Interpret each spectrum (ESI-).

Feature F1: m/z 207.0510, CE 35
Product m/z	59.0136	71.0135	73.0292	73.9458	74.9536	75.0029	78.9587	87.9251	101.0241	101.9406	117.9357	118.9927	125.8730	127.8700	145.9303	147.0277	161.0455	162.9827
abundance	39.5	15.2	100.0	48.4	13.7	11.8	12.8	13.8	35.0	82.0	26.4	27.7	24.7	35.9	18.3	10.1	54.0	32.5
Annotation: The ion is C7H11O7-. Some main peaks are unassigned, so the spectrum may be mixed. Elutes at 13.1 min.

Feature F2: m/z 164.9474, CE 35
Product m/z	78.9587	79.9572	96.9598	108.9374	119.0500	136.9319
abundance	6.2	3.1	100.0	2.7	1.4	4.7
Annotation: Likely inorganic or metal-containing ion. Confidence 0.80. The spectrum may be mixed. Elutes at 13.1 min.

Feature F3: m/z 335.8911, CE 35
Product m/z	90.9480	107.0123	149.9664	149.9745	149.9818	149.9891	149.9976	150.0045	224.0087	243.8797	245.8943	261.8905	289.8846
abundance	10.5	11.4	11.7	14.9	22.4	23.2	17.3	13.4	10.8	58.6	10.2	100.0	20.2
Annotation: Likely inorganic or metal-containing ion. Confidence 0.80. Elutes at 13.1 min.

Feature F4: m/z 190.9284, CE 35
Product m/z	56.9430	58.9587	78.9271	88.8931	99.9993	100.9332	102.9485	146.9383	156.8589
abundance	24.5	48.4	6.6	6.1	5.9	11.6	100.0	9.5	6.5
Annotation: Likely inorganic or metal-containing ion. Confidence 0.80. Elutes at 13.1 min.

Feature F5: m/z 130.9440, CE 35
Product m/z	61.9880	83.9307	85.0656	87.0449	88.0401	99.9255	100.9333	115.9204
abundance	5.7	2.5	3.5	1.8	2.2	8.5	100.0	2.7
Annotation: Likely inorganic or metal-containing ion. Confidence 0.80. Elutes at 13.1 min.

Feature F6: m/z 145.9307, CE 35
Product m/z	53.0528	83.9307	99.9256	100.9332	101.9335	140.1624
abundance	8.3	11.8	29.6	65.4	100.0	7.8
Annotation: Likely inorganic or metal-containing ion. Confidence 0.80. Elutes at 13.1 min.

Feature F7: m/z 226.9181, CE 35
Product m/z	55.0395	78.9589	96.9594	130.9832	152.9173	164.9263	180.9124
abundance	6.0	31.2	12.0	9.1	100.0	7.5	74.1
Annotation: Likely inorganic or metal-containing ion. Confidence 0.80. Elutes at 13.1 min.

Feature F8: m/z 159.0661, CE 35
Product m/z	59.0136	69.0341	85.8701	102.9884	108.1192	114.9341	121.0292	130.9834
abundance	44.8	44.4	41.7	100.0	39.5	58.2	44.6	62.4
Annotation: Best ion formula, uncertain: C7H11O4-. This scan alone may not settle the call. Some main peaks are unassigned, so the spectrum may be mixed. Elutes at 13.1 min.

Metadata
Species: Homo sapiens
MS platform: Thermo Fusion Tribrid Orbitrap
Material: colon biopsy
Clinical group: non-IBD control
Treatment: none (non-IBD control)
Run details: factor: Control; sample source: Biopsy
Dataset: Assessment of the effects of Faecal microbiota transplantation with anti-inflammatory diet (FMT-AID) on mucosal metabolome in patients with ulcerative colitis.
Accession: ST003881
